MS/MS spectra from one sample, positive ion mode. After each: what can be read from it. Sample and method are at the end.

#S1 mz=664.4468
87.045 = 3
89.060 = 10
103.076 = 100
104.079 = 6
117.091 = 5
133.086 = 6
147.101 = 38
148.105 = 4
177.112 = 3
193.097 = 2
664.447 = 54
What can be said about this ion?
Likely formula C30H62O14 ([M+NH4]+, ion C30H66NO14+). This scan alone may not settle the call. Observed at 194 s.
Assigned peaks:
m/z 664.447 C30H66NO14+ (precursor)
m/z 147.101 C7H15O3+
m/z 117.091 C6H13O2+
m/z 103.076 C5H11O2+
m/z 89.060 C4H9O2+

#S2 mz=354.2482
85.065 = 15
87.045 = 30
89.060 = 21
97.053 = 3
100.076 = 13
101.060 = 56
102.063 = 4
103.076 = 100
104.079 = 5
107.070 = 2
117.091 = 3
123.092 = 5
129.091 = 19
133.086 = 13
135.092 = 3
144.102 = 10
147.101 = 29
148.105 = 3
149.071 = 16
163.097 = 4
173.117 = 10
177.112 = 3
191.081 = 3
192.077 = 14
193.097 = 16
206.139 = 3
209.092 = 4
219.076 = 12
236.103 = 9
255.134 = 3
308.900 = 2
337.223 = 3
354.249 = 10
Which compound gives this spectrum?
Likely formula C16H32O7 ([M+NH4]+, ion C16H36NO7+). This scan alone may not settle the call. Observed at 194 s.
Assigned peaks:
m/z 354.249 C16H36NO7+ (precursor)
m/z 173.117 C9H17O3+ loss of C7H19NO4
m/z 147.101 C7H15O3+
m/z 129.091 C7H13O2+
m/z 103.076 C5H11O2+
m/z 101.060 C5H9O2+
m/z 89.060 C4H9O2+
m/z 87.045 C4H7O2+
m/z 85.065 C5H9O+

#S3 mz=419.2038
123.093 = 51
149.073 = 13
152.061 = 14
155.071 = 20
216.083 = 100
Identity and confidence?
The ion is C18H36KO8+. Another ion of the same compound would help confirm this. Observed at 194 s.

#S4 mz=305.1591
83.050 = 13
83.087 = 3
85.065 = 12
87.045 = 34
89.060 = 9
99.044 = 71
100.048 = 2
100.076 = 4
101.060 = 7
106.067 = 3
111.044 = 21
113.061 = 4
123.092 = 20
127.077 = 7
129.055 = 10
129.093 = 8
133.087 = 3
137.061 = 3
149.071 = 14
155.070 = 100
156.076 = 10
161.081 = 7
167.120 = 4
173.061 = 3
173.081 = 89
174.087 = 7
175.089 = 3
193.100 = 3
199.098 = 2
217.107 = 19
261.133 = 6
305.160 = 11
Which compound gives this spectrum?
Best ion formula, uncertain: C14H25O7+. Observed at 195 s.
Assigned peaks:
m/z 305.160 C14H25O7+ (precursor)
m/z 261.133 C12H21O6+ loss of C2H4O
m/z 217.107 C10H17O5+ loss of C4H8O2
m/z 161.081 C7H13O4+ loss of C7H12O3
m/z 129.093 C7H13O2+ loss of C7H12O5
m/z 129.055 C6H9O3+ loss of C8H16O4
m/z 127.077 C7H11O2+ loss of C7H14O5
m/z 111.044 C6H7O2+ loss of C8H18O5
m/z 101.060 C5H9O2+
m/z 99.044 C5H7O2+
m/z 89.060 C4H9O2+
m/z 87.045 C4H7O2+
m/z 85.065 C5H9O+
m/z 83.050 C5H7O+

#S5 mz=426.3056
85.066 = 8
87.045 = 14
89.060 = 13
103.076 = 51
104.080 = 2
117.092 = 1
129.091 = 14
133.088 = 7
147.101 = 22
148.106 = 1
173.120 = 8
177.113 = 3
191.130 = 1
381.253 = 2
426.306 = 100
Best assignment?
Fragments with one fitting formula: 89.060 C4H9O2+, 87.045 C4H7O2+, 85.066 C5H9O+. Possible markers: 89.060 (polyethylene glycol unit). Formula candidates: C20H44NO8+ 0.48. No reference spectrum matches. Observed at 195 s.

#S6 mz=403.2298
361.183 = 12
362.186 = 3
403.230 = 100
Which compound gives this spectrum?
Likely formula C18H36O8 ([M+Na]+, ion C18H36NaO8+). Class: Organooxygen compounds. Another ion of the same compound would help confirm this. Observed at 195 s.
Assigned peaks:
m/z 403.230 C18H36NaO8+ (precursor)
m/z 361.183 C15H30NaO8+ loss of C3H6

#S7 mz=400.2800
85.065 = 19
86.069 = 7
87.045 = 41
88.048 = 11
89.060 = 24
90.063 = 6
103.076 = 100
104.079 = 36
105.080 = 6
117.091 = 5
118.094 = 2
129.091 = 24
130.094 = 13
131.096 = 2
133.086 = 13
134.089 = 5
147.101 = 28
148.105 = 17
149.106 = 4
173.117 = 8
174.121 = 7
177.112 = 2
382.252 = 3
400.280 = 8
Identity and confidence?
Fragments with one fitting formula: 89.060 C4H9O2+, 87.045 C4H7O2+. Possible markers: 89.060 (polyethylene glycol unit). No confident formula. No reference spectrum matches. Observed at 196 s.

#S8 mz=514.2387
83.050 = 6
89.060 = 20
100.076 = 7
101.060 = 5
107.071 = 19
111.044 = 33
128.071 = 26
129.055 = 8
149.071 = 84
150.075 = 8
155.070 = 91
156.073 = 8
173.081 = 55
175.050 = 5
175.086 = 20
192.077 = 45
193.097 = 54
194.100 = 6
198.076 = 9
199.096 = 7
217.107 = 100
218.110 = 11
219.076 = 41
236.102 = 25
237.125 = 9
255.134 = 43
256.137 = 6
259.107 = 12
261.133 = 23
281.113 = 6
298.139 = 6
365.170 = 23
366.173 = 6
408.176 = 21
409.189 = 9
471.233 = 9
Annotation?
Likely formula C23H35N3O10 ([M+H]+, ion C23H36N3O10+). Observed at 197 s.
Assigned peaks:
m/z 471.233 C22H35N2O9+ loss of HNCO
m/z 409.189 C21H29O8+ loss of C2H7N3O2
m/z 408.176 C19H26N3O7+ loss of C4H10O3
m/z 365.170 C18H25N2O6+ loss of C5H11NO4
m/z 298.139 C13H20N3O5+
m/z 281.113 C13H17N2O5+
m/z 261.133 C12H21O6+
m/z 259.107 C14H15N2O3+
m/z 255.134 C12H19N2O4+
m/z 237.125 C12H17N2O3+
m/z 236.102 C11H14N3O3+
m/z 219.076 C11H11N2O3+
m/z 217.107 C10H17O5+
m/z 199.096 C10H15O4+
m/z 198.076 C9H12NO4+
m/z 193.097 C10H13N2O2+
m/z 192.077 C9H10N3O2+
m/z 175.086 C10H11N2O+
m/z 175.050 C9H7N2O2+
m/z 149.071 C8H9N2O+
m/z 129.055 C6H9O3+
m/z 128.071 C6H10NO2+
m/z 111.044 C6H7O2+
m/z 107.071 C4H11O3+
m/z 101.060 C5H9O2+
m/z 100.076 C5H10NO+
m/z 89.060 C4H9O2+
m/z 83.050 C5H7O+

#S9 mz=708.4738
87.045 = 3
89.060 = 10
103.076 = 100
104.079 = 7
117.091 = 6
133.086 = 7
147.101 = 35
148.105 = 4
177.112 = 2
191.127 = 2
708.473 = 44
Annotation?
Best ion formula, uncertain: C32H70NO15+. Observed at 198 s.
Structure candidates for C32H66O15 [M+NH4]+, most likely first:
COCCOCCOCCOCCOCCOCCOCCOCCOCCOCCOCCOCCOCCOCCOC(C)C (in silico), p=0.05
COCCOCCOCCOCCOCC(C)(COCCOCCOCCOCCOC)COCCOCCOCCOCCOC, p=0.04
CCCOCCOCCOCCOCCOCCOCCOCCOCCOCCOCCOCCOCCOCCOCCOC (in silico), p=0.04
not listed, p=0.87
Assigned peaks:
m/z 708.473 C32H70NO15+ (precursor)
m/z 147.101 C7H15O3+
m/z 117.091 C6H13O2+
m/z 103.076 C5H11O2+
m/z 89.060 C4H9O2+

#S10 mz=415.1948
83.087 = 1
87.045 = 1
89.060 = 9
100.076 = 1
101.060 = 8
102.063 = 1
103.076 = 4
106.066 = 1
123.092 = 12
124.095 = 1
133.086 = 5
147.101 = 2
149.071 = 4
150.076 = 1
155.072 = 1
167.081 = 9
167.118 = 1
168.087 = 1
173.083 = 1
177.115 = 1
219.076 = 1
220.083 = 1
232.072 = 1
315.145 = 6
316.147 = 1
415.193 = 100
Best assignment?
Likely formula C18H32O9 ([M+Na]+, ion C18H32NaO9+). Another ion of the same compound would help confirm this. Observed at 199 s.
Assigned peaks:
m/z 415.193 C18H32NaO9+ (precursor)
m/z 177.115 C8H17O4+
m/z 147.101 C7H15O3+
m/z 103.076 C5H11O2+
m/z 101.060 C5H9O2+
m/z 89.060 C4H9O2+
m/z 87.045 C4H7O2+
m/z 83.087 C6H11+

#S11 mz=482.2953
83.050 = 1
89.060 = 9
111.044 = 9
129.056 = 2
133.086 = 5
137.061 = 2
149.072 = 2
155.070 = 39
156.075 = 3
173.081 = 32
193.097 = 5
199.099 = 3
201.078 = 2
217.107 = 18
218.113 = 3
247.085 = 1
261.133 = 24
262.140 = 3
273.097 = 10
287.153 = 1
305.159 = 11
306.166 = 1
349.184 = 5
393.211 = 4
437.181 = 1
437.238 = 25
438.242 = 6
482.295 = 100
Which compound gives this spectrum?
Best ion formula, uncertain: C22H44NO10+. Observed at 199 s.
Assigned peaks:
m/z 482.295 C22H44NO10+ (precursor)
m/z 437.238 C20H37O10+ loss of C2H7N
m/z 393.211 C18H33O9+ loss of C4H11NO
m/z 349.184 C16H29O8+ loss of C6H15NO2
m/z 305.159 C14H25O7+ loss of C8H19NO3
m/z 261.133 C12H21O6+
m/z 217.107 C10H17O5+
m/z 201.078 C9H13O5+
m/z 199.099 C10H15O4+
m/z 137.061 C8H9O2+
m/z 129.056 C6H9O3+
m/z 111.044 C6H7O2+
m/z 89.060 C4H9O2+

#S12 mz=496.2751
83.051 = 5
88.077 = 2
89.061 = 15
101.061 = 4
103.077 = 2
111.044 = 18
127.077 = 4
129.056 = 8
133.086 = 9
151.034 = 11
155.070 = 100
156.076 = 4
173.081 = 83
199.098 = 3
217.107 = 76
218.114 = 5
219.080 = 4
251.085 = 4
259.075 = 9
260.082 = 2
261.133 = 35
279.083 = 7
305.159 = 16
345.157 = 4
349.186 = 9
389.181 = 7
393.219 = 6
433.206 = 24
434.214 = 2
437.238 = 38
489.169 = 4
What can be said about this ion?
Likely formula C22H38O11 ([M+NH4]+, ion C22H42NO11+). Observed at 199 s.
Assigned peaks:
m/z 437.238 C20H37O10+ loss of C2H5NO
m/z 433.206 C20H33O10+ loss of C2H9NO
m/z 349.186 C16H29O8+ loss of C6H13NO3
m/z 305.159 C14H25O7+ loss of C8H17NO4
m/z 261.133 C12H21O6+
m/z 259.075 C18H11O2+
m/z 251.085 C20H11+
m/z 219.080 C16H11O+
m/z 217.107 C10H17O5+
m/z 129.056 C6H9O3+
m/z 127.077 C7H11O2+
m/z 111.044 C6H7O2+
m/z 101.061 C5H9O2+
m/z 89.061 C4H9O2+
m/z 83.051 C5H7O+

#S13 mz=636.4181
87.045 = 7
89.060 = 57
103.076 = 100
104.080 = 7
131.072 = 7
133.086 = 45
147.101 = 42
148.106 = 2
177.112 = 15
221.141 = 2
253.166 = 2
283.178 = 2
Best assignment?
Likely formula C28H58O14 ([M+NH4]+, ion C28H62NO14+). Observed at 200 s.
Structure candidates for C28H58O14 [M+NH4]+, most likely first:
COCCOCCOCCOCCOCCOCCOCCOCCOCCOCCOCCOCCOCCOC, p=0.49
not listed, p=0.51
Assigned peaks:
m/z 177.112 C8H17O4+
m/z 147.101 C7H15O3+
m/z 131.072 C6H11O3+
m/z 103.076 C5H11O2+
m/z 89.060 C4H9O2+
m/z 87.045 C4H7O2+

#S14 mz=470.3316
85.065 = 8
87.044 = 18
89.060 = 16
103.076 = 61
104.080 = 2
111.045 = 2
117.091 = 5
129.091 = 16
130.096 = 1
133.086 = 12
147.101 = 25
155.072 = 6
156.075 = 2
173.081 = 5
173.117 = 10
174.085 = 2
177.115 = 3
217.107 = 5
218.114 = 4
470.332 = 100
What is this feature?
Fragments with one fitting formula: 89.060 C4H9O2+, 87.044 C4H7O2+. Possible markers: 89.060 (polyethylene glycol unit). No confident formula. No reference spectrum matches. Observed at 200 s.

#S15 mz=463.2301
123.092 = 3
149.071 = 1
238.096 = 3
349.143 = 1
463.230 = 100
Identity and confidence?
The ion is C20H40KO9+. Another ion of the same compound would help confirm this. Observed at 201 s.

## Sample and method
Sample origin: Homo sapiens
MS platform: Q Exactive
Preparation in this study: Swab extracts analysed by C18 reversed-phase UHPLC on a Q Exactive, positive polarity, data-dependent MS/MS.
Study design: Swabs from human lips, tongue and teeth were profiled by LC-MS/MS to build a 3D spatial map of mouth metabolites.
Method: C18 RP-UHPLC, Q Exactive, positive mode
Material: mouth swab
Dataset: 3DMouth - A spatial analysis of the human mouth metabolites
Tags: Human, Swab, Mouth, Teeth
